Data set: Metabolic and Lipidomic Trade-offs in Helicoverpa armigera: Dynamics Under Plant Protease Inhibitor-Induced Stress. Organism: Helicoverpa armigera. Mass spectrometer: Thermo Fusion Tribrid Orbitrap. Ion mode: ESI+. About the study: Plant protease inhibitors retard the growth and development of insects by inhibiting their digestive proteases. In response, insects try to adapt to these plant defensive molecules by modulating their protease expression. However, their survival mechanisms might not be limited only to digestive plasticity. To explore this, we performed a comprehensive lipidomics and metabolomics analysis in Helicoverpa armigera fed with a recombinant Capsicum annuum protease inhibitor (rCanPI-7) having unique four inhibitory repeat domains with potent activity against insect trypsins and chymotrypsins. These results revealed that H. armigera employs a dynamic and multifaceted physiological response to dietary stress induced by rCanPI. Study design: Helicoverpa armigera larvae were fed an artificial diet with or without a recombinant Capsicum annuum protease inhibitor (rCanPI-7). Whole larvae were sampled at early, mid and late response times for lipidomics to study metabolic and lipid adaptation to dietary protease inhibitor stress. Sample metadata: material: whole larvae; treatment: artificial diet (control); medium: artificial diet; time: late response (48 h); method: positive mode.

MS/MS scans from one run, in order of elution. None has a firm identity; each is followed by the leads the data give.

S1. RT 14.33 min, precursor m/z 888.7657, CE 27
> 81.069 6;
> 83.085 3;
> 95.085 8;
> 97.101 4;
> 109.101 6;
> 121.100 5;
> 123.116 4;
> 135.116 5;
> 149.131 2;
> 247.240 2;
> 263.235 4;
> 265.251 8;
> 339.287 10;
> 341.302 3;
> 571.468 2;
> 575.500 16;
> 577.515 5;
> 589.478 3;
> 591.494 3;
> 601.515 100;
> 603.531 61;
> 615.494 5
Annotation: Best ion formula, uncertain: C53H103NNaO7+. This ion alone may not settle the call. Confidence 0.89.
Peak assignments: m/z 81.069 C6H9+; m/z 95.085 C7H11+; m/z 109.101 C8H13+; m/z 121.100 C9H13+; m/z 123.116 C9H15+; m/z 135.116 C10H15+; m/z 265.251 C18H33O+; m/z 339.287 C21H39O3+; m/z 601.515 C37H70NaO4+; m/z 615.494 C37H68NaO5+

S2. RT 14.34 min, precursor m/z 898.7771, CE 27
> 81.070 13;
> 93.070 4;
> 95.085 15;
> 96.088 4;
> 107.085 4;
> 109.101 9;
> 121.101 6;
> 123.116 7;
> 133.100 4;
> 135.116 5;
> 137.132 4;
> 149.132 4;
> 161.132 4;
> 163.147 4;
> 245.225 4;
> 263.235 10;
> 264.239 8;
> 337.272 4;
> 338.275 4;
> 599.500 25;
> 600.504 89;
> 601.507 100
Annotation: Ion formula C57H102NO6+; adduct and structure open. What was isolated is the M+2 isotope of that ion.

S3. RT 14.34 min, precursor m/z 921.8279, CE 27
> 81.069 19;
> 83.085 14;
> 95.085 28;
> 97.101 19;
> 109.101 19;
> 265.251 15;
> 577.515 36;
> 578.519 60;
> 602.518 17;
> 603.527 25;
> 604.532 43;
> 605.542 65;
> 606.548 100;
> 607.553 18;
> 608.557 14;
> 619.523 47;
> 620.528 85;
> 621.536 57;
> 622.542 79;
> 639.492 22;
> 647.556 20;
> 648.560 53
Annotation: Ion formula C57H110NO7+; adduct and structure open. What was isolated is the M+1 isotope of that ion.

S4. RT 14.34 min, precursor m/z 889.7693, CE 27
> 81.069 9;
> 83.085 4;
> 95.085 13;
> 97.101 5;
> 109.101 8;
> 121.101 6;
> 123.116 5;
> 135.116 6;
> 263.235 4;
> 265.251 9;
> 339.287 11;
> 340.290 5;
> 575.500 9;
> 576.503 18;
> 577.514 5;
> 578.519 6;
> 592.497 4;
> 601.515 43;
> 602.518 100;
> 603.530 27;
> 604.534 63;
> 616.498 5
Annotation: Ion formula C55H102NO7+; adduct and structure open. What was isolated is the M+1 isotope of that ion.

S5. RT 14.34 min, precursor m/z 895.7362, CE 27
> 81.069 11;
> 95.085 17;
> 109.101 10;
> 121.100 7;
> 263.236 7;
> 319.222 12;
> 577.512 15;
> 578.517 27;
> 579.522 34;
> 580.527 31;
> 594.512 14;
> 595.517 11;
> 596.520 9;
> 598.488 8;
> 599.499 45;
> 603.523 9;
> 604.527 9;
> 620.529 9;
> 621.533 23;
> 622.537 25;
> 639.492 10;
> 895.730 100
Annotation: Ion formula C55H100NaO7+; adduct and structure open. This ion alone may not settle the call. The spectrum may be mixed.

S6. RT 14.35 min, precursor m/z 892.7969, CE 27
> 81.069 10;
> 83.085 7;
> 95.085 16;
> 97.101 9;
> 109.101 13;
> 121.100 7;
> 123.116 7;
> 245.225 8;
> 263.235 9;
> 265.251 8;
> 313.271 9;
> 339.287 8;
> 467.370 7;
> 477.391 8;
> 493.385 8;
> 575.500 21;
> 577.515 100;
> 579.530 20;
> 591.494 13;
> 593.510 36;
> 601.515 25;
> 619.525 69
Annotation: Likely formula C55H102O7 ([M+NH4]+, ion C55H106NO7+). Confidence 0.97.
Peak assignments: m/z 81.069 C6H9+; m/z 83.085 C6H11+; m/z 95.085 C7H11+; m/z 97.101 C7H13+; m/z 109.101 C8H13+; m/z 121.100 C9H13+; m/z 123.116 C9H15+; m/z 245.225 C18H29+; m/z 263.235 C18H31O+; m/z 265.251 C18H33O+; m/z 313.271 C19H37O3+; m/z 339.287 C21H39O3+; m/z 467.370 C28H51O5+; m/z 477.391 C30H53O4+; m/z 493.385 C30H53O5+; m/z 575.500 C37H67O4+; m/z 577.515 C37H69O4+; m/z 579.530 C37H71O4+; m/z 591.494 C37H67O5+; m/z 593.510 C37H69O5+; m/z 619.525 C39H71O5+

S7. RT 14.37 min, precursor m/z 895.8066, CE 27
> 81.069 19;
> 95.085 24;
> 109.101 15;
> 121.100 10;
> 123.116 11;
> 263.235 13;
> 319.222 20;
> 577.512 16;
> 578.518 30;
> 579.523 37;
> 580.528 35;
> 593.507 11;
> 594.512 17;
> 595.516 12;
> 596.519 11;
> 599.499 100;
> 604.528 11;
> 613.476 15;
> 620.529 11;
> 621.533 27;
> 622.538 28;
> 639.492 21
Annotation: Best ion formula, uncertain: C54H107N2O7+. This ion alone may not settle the call. Confidence 0.81.
Peak assignments: m/z 81.069 C6H9+; m/z 95.085 C7H11+; m/z 109.101 C8H13+; m/z 121.100 C9H13+; m/z 123.116 C9H15+; m/z 263.235 C18H31O+; m/z 319.222 C15H31N2O5+; m/z 577.512 C32H69N2O6+; m/z 580.528 C36H70NO4+; m/z 593.507 C32H69N2O7+; m/z 596.519 C36H70NO5+; m/z 613.476 C34H65N2O7+; m/z 622.538 C38H72NO5+

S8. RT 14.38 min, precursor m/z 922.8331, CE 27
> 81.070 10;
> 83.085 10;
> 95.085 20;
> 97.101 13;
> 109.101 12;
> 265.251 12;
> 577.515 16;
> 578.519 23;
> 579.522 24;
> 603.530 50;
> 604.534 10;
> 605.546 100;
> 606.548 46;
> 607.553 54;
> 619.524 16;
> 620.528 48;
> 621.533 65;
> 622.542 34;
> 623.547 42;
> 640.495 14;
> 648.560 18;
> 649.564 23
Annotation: Ion formula C57H110NO7+; adduct and structure open. What was isolated is the M+2 isotope of that ion. Confidence 0.97.

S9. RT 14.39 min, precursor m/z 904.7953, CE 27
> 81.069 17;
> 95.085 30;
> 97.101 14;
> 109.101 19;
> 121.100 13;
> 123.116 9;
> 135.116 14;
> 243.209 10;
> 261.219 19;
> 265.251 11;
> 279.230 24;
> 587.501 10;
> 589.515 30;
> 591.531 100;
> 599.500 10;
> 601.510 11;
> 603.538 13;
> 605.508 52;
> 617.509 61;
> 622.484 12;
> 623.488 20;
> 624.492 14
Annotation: Likely formula C56H102O7 ([M+NH4]+, ion C56H106NO7+). Class: Glycerolipids. Confidence 0.97.
Peak assignments: m/z 81.069 C6H9+; m/z 95.085 C7H11+; m/z 97.101 C7H13+; m/z 109.101 C8H13+; m/z 121.100 C9H13+; m/z 123.116 C9H15+; m/z 135.116 C10H15+; m/z 243.209 C18H27+; m/z 261.219 C18H29O+; m/z 265.251 C18H33O+; m/z 279.230 C18H31O2+; m/z 587.501 C38H67O4+; m/z 589.515 C38H69O4+; m/z 591.531 C38H71O4+; m/z 605.508 C38H69O5+; m/z 617.509 C39H69O5+; m/z 624.492 C37H68O7+•

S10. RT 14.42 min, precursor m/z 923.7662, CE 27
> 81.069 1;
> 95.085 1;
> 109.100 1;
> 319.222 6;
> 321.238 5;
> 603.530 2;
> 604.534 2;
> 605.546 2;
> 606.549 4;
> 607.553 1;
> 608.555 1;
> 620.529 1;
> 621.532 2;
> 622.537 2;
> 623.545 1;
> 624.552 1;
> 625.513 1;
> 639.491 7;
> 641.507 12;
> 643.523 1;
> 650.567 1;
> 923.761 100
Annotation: Best ion formula, uncertain: C57H104NaO7+. The spectrum may be mixed.
Peak assignments: m/z 81.069 C6H9+; m/z 95.085 C7H11+; m/z 109.100 C8H13+; m/z 319.222 C18H32NaO3+; m/z 321.238 C18H34NaO3+; m/z 639.491 C39H68NaO5+; m/z 643.523 C39H72NaO5+; m/z 923.761 C57H104NaO7+ (precursor)

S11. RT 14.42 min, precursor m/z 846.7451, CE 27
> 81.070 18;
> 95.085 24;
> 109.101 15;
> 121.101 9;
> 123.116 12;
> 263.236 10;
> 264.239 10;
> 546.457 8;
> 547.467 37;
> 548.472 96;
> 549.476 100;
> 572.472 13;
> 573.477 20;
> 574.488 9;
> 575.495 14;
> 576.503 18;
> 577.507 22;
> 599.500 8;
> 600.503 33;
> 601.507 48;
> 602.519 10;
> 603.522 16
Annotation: Ion formula C53H98NO6+; adduct and structure open. What was isolated is the M+2 isotope of that ion.

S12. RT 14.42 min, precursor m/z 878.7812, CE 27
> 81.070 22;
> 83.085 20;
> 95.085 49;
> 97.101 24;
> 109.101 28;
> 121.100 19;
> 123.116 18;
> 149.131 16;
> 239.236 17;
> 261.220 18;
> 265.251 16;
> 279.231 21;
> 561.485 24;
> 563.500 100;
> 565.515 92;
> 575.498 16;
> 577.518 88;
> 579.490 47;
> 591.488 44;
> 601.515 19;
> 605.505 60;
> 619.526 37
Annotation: Likely formula C54H100O7 ([M+NH4]+, ion C54H104NO7+). Class: Glycerolipids. Confidence 0.90.
Peak assignments: m/z 81.070 C6H9+; m/z 83.085 C6H11+; m/z 95.085 C7H11+; m/z 97.101 C7H13+; m/z 109.101 C8H13+; m/z 121.100 C9H13+; m/z 123.116 C9H15+; m/z 149.131 C11H17+; m/z 239.236 C16H31O+; m/z 261.220 C18H29O+; m/z 265.251 C18H33O+; m/z 279.231 C18H31O2+; m/z 561.485 C36H65O4+; m/z 563.500 C36H67O4+; m/z 565.515 C36H69O4+; m/z 575.498 C37H67O4+; m/z 577.518 C37H69O4+; m/z 619.526 C39H71O5+

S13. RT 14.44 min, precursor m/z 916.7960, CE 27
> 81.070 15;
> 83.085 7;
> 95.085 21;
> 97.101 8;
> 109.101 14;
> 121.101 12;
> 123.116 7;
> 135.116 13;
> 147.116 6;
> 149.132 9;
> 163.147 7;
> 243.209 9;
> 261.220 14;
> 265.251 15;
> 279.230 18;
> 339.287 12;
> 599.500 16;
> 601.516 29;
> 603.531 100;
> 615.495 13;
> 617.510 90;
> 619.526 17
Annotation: Best ion formula, uncertain: C57H106NO7+.
Peak assignments: m/z 81.070 C6H9+; m/z 83.085 C6H11+; m/z 95.085 C7H11+; m/z 97.101 C7H13+; m/z 109.101 C8H13+; m/z 121.101 C9H13+; m/z 123.116 C9H15+; m/z 135.116 C10H15+; m/z 147.116 C11H15+; m/z 149.132 C11H17+; m/z 163.147 C12H19+; m/z 243.209 C18H27+; m/z 261.220 C18H29O+; m/z 265.251 C18H33O+; m/z 279.230 C18H31O2+; m/z 339.287 C21H39O3+; m/z 599.500 C39H67O4+; m/z 601.516 C39H69O4+; m/z 603.531 C39H71O4+; m/z 615.495 C39H67O5+; m/z 617.510 C39H69O5+; m/z 619.526 C39H71O5+

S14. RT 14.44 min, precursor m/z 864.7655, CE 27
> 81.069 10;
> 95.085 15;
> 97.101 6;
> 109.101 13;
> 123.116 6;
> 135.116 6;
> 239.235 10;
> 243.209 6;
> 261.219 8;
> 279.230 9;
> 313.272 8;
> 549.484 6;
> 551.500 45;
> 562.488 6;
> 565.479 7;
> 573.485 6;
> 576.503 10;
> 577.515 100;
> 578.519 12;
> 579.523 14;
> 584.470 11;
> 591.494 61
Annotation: Best ion formula, uncertain: C53H102NO7+.
Peak assignments: m/z 81.069 C6H9+; m/z 95.085 C7H11+; m/z 97.101 C7H13+; m/z 109.101 C8H13+; m/z 123.116 C9H15+; m/z 135.116 C10H15+; m/z 239.235 C16H31O+; m/z 243.209 C18H27+; m/z 261.219 C18H29O+; m/z 279.230 C18H31O2+; m/z 313.272 C19H37O3+; m/z 549.484 C35H65O4+; m/z 551.500 C35H67O4+; m/z 565.479 C35H65O5+; m/z 577.515 C37H69O4+; m/z 591.494 C37H67O5+

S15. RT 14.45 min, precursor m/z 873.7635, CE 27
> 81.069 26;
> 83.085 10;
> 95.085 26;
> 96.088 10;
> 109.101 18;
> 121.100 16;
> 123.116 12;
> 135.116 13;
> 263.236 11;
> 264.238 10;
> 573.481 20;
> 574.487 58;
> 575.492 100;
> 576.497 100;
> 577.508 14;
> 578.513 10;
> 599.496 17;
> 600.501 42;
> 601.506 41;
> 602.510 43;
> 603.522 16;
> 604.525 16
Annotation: Ion formula C54H101N2O6+; adduct and structure open. This ion alone may not settle the call. Confidence 0.97.
Peak assignments: m/z 81.069 C6H9+; m/z 83.085 C6H11+; m/z 95.085 C7H11+; m/z 109.101 C8H13+; m/z 121.100 C9H13+; m/z 123.116 C9H15+; m/z 135.116 C10H15+; m/z 263.236 C18H31O+; m/z 573.481 C32H65N2O6+; m/z 576.497 C36H66NO4+; m/z 578.513 C36H68NO4+; m/z 599.496 C34H67N2O6+; m/z 602.510 C38H68NO4+; m/z 604.525 C38H70NO4+
